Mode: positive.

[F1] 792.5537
strong (>30%): 184.073 [C5H15NO4P+]
medium (5-30%): 651.537 [C43H71O4+] 653.551 [C43H73O4+] 790.541 654.548 652.543 199.134 [C11H19O3+] 185.076
weak (<5%): 125.002 652.483 341.305 649.514 788.530 354.277
-> Ion formula probably C45H79NO8P+. Class: Glycerophospholipids. (p = 0.75). Observed at 10.0 min.

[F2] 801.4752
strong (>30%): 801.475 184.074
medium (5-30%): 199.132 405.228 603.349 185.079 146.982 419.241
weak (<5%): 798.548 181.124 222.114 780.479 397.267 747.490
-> No annotation. Observed at 9.9 min.

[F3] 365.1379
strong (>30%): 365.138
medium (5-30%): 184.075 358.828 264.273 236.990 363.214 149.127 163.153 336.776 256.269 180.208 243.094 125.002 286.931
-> By mass alone: 149.127 C6H17N2O2+. Observed at 10.5 min.

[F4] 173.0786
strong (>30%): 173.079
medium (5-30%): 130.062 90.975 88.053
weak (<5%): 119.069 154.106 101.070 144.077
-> By mass alone: 119.069 C5H11O3+, 101.070 C4H9N2O+. Observed at 13.1 min.

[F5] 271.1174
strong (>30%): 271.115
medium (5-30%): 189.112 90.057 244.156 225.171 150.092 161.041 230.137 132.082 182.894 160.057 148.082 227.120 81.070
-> By mass alone: 150.092 C9H12NO+, 81.070 C6H9+. Observed at 14.2 min.

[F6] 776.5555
strong (>30%): 184.073 [C5H15NO4P+]
medium (5-30%): 385.275 [C25H37O3+] 776.559 [C45H79NO7P+ (precursor)] 774.543 386.276 146.981 387.290 [C25H39O3+] 772.585 773.527 185.080 [C9H13O4+] 637.556 [C43H73O3+] 773.589 392.292
weak (<5%): 721.467
-> Ion formula probably C45H79NO7P+. Observed at 10.7 min.

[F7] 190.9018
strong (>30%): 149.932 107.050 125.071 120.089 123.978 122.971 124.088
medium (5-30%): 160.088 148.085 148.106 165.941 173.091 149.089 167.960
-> Unassigned. Observed at 13.9 min.

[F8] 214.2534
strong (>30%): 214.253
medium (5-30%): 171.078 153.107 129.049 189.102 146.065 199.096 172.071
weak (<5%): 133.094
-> Ion formula probably C14H32N+. Observed at 13.7 min.

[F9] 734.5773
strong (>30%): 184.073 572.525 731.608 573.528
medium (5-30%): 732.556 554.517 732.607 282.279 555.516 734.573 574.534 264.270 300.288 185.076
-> Losses from the precursor: C6H10O5 to 572.525, C6H12O6 to 554.517. Observed at 9.8 min.

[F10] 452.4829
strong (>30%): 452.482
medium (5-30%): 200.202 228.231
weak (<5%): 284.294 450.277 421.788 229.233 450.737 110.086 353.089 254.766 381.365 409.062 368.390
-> Ion formula probably C30H62NO+. Observed at 13.4 min.

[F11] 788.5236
strong (>30%): 184.074 [C5H15NO4P+] 788.519 [C45H75NO8P+ (precursor)]
medium (5-30%): 785.581 784.588 786.505 164.011 [C4H7NO4P+] 120.967 647.502 [C43H67O4+] 649.519 [C43H69O4+] 648.493 185.076 650.522
weak (<5%): 785.524 140.069
-> Ion formula probably C45H75NO8P+. (p = 0.70). Observed at 11.6 min.

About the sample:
Sample origin: Mus musculus
Mass spectrometer: maXis
Study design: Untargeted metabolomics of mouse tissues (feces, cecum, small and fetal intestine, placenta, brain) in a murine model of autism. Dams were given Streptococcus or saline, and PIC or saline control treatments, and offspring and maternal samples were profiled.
Project: CalTech murine model autism study
Repository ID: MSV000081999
